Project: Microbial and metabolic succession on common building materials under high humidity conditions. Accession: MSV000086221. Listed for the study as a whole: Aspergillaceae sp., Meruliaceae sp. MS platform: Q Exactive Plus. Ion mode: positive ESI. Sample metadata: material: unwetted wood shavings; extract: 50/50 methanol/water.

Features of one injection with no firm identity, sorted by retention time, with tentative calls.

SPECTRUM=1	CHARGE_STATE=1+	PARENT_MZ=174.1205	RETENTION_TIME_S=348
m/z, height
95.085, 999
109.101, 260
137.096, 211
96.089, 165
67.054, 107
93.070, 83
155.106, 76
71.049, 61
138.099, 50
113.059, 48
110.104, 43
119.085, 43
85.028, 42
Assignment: Likely formula C9H16O3 ([M+H]+, ion C9H17O3+). The selected precursor is its M+1 isotope peak.

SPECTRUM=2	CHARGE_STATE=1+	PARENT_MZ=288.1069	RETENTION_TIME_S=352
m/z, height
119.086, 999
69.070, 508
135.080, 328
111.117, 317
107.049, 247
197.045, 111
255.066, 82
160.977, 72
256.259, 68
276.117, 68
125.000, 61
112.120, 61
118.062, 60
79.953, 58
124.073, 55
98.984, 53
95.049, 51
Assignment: Tentative composition C12H18NO7+.
Annotated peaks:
197.045 C9H9O5+
135.080 C9H11O+
119.086 C9H11+
111.117 C8H15+
107.049 C7H7O+
95.049 C6H7O+
69.070 C5H9+

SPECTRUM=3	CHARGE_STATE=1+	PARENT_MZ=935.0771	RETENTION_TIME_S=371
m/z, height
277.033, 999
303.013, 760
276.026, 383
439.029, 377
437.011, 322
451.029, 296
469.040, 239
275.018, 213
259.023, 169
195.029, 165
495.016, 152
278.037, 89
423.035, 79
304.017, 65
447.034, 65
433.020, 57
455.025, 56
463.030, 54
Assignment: Tentatively Castalagin, O=C1OCC2OC(=O)c3cc(O)c(O)c(O)c3-c3c(O)c(O)c(O)c4c3C(=O)OC(C2OC(=O)c2cc(O)c(O)c(O)c2-c2c1cc(O)c(O)c2O)C1OC(=O)c2c-4c(O)c(O)c(O)c2C1O or a related isomer (C41H26O26, [M+H]+).
Annotated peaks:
469.040 C22H13O12+
455.025 C21H11O12+
439.029 C21H11O11+
423.035 C21H11O10+
277.033 C13H9O7+
276.026 C13H8O7+•
275.018 C13H7O7+
259.023 C13H7O6+
195.029 C9H7O5+
Ranked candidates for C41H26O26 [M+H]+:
Castalagin, O=C1OCC2OC(=O)c3cc(O)c(O)c(O)c3-c3c(O)c(O)c(O)c4c3C(=O)OC(C2OC(=O)c2cc(O)c(O)c(O)c2-c2c1cc(O)c(O)c2O)C1OC(=O)c2c-4c(O)c(O)c(O)c2C1O, p=0.43
O=C1OCC2OC(=O)c3cc(O)c(O)c(O)c3-c3c(O)c(O)c(O)c4c3C(=O)OC(C2OC(=O)c2cc(O)c(O)c(O)c2-c2cc1c(O)c(O)c2O)C1OC(=O)c2c-4c(O)c(O)c(O)c2C1O, p=0.06
O=C1OC2C(COC(=O)c3cc(O)c(O)c(O)c3-c3cc1c(O)c(O)c3O)OC(=O)c1cc(O)c(O)c(O)c1-c1c(O)c(O)c(O)c3c1C(=O)OC2C1OC(=O)c2c-3c(O)c(O)c(O)c2C1O, p=0.04
something else, p=0.47

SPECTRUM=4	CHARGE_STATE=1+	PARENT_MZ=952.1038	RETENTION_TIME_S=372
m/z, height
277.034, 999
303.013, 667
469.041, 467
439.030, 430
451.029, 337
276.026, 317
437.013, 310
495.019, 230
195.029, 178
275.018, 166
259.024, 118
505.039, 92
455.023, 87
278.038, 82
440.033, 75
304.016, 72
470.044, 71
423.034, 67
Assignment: Tentatively O=C1OCC2OC(=O)c3cc(O)c(O)c(O)c3-c3c(O)c(O)c(O)c4c3C(=O)OC(C2OC(=O)c2cc(O)c(O)c(O)c2-c2cc1c(O)c(O)c2O)C1OC(=O)c2c-4c(O)c(O)c(O)c2C1O or a related isomer (C41H26O26, [M+NH4]+). Class: Tannins.
Annotated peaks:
505.039 C25H13O12+
469.041 C22H13O12+
455.023 C21H11O12+
439.030 C21H11O11+
423.034 C21H11O10+
277.034 C13H9O7+
276.026 C13H8O7+•
275.018 C13H7O7+
259.024 C13H7O6+
195.029 C9H7O5+
Ranked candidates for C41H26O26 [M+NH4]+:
Castalagin, O=C1OCC2OC(=O)c3cc(O)c(O)c(O)c3-c3c(O)c(O)c(O)c4c3C(=O)OC(C2OC(=O)c2cc(O)c(O)c(O)c2-c2c1cc(O)c(O)c2O)C1OC(=O)c2c-4c(O)c(O)c(O)c2C1O, p=0.18
O=C1OC2C(COC(=O)c3cc(O)c(O)c(O)c3-c3cc1c(O)c(O)c3O)OC(=O)c1cc(O)c(O)c(O)c1-c1c(O)c(O)c(O)c3c1C(=O)OC2C1OC(=O)c2c-3c(O)c(O)c(O)c2C1O, p=0.04
O=C1OCC2OC(=O)c3cc(O)c(O)c(O)c3-c3c(O)c(O)c(O)c4c3C(=O)OC(C2OC(=O)c2cc(O)c(O)c(O)c2-c2cc1c(O)c(O)c2O)C1OC(=O)c2c-4c(O)c(O)c(O)c2C1O, p=0.03
something else, p=0.75

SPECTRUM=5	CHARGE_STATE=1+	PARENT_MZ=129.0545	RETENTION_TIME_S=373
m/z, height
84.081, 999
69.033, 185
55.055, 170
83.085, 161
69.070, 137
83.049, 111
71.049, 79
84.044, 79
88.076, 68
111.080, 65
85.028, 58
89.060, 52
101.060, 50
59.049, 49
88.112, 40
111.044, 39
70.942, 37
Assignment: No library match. Formula: undetermined. Losses from the precursor: CH2O2 to 83.049, C2H4O2 to 69.033, C2H2O3 to 55.055. By mass alone: 89.060 C4H9O2+, 85.028 C4H5O2+, 84.044 C4H6NO+, 83.049 C5H7O+, 71.049 C4H7O+, 69.070 C5H9+, 69.033 C4H5O+, 55.055 C4H7+.

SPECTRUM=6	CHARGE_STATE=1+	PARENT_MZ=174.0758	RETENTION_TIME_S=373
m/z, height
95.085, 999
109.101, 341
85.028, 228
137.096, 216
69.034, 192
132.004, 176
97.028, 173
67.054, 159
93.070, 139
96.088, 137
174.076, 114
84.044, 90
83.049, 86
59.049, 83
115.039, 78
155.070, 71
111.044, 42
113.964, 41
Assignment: Tentative composition C7H12NO4+.

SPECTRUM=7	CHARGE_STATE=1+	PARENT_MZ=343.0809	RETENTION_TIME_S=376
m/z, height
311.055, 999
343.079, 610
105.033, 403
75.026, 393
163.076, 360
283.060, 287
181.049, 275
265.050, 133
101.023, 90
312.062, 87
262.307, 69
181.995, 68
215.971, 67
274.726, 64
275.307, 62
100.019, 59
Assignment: Tentative composition C18H15O7+.
Annotated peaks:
343.079 C18H15O7+ precursor
311.055 C17H11O6+
283.060 C16H11O5+
265.050 C16H9O4+
181.049 C9H9O4+
163.076 C10H11O2+
105.033 C7H5O+
101.023 C4H5O3+
Ranked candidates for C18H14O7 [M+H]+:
COC(=O)Cc1cc(O)cc2oc(-c3cc(O)ccc3O)cc(=O)c12, p=0.16
COC(=O)Cc1cc(O)cc2oc(-c3ccc(O)cc3O)cc(=O)c12, p=0.11
COC(=O)Cc1cc(O)cc2oc(-c3ccc(O)c(O)c3)cc(=O)c12, p=0.04
something else, p=0.69

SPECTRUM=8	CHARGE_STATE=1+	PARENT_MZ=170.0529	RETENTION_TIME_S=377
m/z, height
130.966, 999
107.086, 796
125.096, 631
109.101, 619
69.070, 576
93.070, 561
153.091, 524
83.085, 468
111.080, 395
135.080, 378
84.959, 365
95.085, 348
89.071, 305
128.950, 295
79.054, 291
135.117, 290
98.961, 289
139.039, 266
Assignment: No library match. Formula: undetermined. By mass alone: 89.071 C3H9N2O+.

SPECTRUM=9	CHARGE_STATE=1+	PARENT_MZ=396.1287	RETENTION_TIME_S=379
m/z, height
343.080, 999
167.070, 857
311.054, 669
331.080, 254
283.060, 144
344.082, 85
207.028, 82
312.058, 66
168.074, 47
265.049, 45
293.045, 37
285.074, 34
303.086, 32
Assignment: Tentative composition C18H22NO9+.
Annotated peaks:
343.080 C18H15O7+
331.080 C17H15O7+
311.054 C17H11O6+
283.060 C16H11O5+
265.049 C16H9O4+
207.028 C10H7O5+
167.070 C9H11O3+

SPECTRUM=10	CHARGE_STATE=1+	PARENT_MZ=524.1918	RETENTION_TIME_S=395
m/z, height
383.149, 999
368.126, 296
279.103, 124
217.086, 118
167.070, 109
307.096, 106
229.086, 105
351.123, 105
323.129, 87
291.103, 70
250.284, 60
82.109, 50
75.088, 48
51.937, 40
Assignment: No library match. Candidate ion formulas, none certain: C28H30NO9+, score 0.72. Assuming C28H30NO9+: peaks explained: 383.149 C22H23O6+, 351.123 C21H19O5+, 323.129 C20H19O4+, 307.096 C19H15O4+, 279.103 C18H15O3+, 229.086 C14H13O3+, 217.086 C13H13O3+, 167.070 C9H11O3+.

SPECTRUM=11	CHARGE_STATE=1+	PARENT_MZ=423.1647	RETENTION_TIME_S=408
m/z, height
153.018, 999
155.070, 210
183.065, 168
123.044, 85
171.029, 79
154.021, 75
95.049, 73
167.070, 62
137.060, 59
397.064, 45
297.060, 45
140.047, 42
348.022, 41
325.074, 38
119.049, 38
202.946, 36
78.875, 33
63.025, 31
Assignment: Tentative composition C21H27O9+. This spectrum alone may not be enough to confirm it.
Annotated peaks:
297.060 C13H13O8+
183.065 C9H11O4+
171.029 C7H7O5+
167.070 C9H11O3+
155.070 C8H11O3+
153.018 C7H5O4+
137.060 C8H9O2+
123.044 C7H7O2+
95.049 C6H7O+
Ranked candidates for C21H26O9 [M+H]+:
COc1cc(C(O)C(CO)Oc2c(OC)cc(C(=O)CCO)cc2OC)ccc1O, p=0.21
something else, p=0.79

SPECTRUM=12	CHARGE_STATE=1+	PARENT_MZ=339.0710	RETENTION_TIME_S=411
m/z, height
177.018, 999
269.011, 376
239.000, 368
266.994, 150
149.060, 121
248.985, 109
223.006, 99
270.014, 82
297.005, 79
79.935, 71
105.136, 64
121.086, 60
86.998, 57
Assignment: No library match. Formula: undetermined. Losses from the precursor: C6H10O5 to 177.018. By mass alone: 121.086 C5H13O3+.

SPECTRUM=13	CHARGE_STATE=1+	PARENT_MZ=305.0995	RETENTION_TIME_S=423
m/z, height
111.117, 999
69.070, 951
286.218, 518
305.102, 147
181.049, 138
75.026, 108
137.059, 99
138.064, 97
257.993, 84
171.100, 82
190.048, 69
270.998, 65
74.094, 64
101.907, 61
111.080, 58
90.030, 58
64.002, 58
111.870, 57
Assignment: Likely formula C14H18O6 ([M+Na]+, ion C14H18NaO6+). This ion alone may not settle the call.
Annotated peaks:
305.102 C14H18NaO6+ precursor
181.049 C9H9O4+
137.059 C8H9O2+
111.117 C8H15+
111.080 C7H11O+
69.070 C5H9+

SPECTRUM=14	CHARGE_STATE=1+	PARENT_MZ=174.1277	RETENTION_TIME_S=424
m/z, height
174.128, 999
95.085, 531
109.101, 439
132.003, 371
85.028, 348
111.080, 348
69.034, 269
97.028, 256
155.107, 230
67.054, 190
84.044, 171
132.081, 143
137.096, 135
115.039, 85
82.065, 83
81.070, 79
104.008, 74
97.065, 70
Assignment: Tentative composition C12H16N+.

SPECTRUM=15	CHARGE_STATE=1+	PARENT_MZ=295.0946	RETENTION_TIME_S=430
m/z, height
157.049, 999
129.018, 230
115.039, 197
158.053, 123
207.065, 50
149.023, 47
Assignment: Tentative composition C13H20KO5+. This ion alone may not settle the call.
Annotated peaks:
157.049 C7H9O4+
149.023 C8H5O3+
129.018 C5H5O4+
115.039 C5H7O3+

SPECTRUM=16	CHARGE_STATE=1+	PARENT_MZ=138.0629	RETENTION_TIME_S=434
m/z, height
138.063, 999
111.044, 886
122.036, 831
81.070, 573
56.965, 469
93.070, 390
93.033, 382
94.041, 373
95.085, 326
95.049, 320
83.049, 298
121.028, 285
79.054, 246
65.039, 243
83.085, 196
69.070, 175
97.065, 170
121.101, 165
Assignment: Composition C8H9O2+; not identified further. The selected precursor is its M+1 isotope peak.

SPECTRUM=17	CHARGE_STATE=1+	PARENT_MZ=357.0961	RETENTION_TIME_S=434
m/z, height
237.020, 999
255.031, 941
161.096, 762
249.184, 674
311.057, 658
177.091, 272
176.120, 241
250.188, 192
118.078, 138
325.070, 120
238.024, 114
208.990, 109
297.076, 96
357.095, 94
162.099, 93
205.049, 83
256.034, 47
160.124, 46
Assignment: Tentative composition C19H17O7+.

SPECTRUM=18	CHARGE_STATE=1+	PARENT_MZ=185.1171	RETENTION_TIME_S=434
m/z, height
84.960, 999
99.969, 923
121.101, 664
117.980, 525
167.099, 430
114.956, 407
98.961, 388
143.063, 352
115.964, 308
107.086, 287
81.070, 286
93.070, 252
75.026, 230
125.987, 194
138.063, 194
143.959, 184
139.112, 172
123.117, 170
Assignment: Likely formula C10H16O3 ([M+H]+, ion C10H17O3+). Some main peaks are unassigned, so the spectrum may be mixed.

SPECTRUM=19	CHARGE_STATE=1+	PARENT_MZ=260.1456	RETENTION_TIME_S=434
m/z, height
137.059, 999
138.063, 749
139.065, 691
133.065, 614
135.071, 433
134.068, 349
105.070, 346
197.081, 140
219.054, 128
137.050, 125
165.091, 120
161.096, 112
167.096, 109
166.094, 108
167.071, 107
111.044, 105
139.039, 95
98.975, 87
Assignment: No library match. Formula: undetermined. By mass alone: 105.070 C8H9+.

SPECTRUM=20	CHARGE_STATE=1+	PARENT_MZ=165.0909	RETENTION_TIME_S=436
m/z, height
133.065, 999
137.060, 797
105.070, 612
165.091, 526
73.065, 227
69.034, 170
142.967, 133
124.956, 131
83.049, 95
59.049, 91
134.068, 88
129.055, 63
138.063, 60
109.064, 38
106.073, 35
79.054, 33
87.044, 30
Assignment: [M+H]+ of C10H12O2; probably Isoeugenol, CC=Cc1ccc(O)c(OC)c1 or a near isomer.
Annotated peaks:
165.091 C10H13O2+ precursor
137.060 C8H9O2+
133.065 C9H9O+
105.070 C8H9+
83.049 C5H7O+
73.065 C4H9O+
69.034 C4H5O+
59.049 C3H7O+
Ranked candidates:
Isoeugenol, CC=Cc1ccc(O)c(OC)c1 as [M+H]+, p=0.17
4-(1-hydroxypropyl)-2-methoxyphenol, CCC(O)c1ccc(O)c(OC)c1 as [M+H-H2O]+, p=0.09
4-[(2S)-2-hydroxypropyl]-2-methoxyphenol, COc1cc(CC(C)O)ccc1O as [M+H-H2O]+, p=0.05
2-methoxy-5-[(E)-prop-1-enyl]phenol, CC=Cc1ccc(OC)c(O)c1 as [M+H]+, p=0.03
something else, p=0.66

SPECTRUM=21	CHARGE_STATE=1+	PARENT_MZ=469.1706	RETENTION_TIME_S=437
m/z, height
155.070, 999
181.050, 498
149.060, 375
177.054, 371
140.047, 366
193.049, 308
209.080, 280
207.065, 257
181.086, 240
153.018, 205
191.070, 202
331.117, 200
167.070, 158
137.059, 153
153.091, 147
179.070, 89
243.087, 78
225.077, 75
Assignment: Likely formula C22H28O11 ([M+H]+, ion C22H29O11+).
Annotated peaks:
331.117 C18H19O6+
243.087 C11H15O6+
225.077 C11H13O5+
209.080 C11H13O4+
207.065 C11H11O4+
193.049 C10H9O4+
191.070 C11H11O3+
181.086 C10H13O3+
181.050 C9H9O4+
179.070 C10H11O3+
177.054 C10H9O3+
167.070 C9H11O3+
155.070 C8H11O3+
153.091 C9H13O2+
153.018 C7H5O4+
149.060 C9H9O2+
140.047 C7H8O3+•
137.059 C8H9O2+

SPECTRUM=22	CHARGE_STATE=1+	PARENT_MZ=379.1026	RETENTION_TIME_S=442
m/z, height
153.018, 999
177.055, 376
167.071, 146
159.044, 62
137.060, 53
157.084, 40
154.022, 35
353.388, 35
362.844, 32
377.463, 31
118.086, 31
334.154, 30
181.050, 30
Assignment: Tentative composition C18H19O9+.
Annotated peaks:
177.055 C10H9O3+
167.071 C9H11O3+
159.044 C10H7O2+
153.018 C7H5O4+
137.060 C8H9O2+

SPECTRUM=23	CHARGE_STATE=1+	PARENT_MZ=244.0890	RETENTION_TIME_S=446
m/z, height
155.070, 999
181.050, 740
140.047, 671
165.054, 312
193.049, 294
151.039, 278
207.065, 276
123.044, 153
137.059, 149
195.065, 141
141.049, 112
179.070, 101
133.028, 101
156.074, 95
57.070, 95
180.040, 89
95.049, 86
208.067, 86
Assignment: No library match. Formula: undetermined.

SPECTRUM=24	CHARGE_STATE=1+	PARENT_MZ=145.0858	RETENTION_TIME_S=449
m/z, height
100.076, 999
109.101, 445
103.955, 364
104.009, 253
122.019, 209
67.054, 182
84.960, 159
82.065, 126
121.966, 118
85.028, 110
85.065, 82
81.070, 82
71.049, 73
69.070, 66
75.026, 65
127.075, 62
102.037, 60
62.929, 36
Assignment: Likely formula C7H12O3 ([M+H]+, ion C7H13O3+). Some main peaks are unassigned, so the spectrum may be mixed.

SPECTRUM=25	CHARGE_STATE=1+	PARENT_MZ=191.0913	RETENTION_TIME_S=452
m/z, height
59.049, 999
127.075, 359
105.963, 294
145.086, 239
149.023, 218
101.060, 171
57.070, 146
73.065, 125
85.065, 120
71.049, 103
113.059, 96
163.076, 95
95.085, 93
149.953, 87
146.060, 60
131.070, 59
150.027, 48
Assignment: Likely formula C8H14O5 ([M+H]+, ion C8H15O5+).
Annotated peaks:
145.086 C7H13O3+
131.070 C6H11O3+
127.075 C7H11O2+
113.059 C6H9O2+
101.060 C5H9O2+
95.085 C7H11+
85.065 C5H9O+
73.065 C4H9O+
71.049 C4H7O+
59.049 C3H7O+
57.070 C4H9+
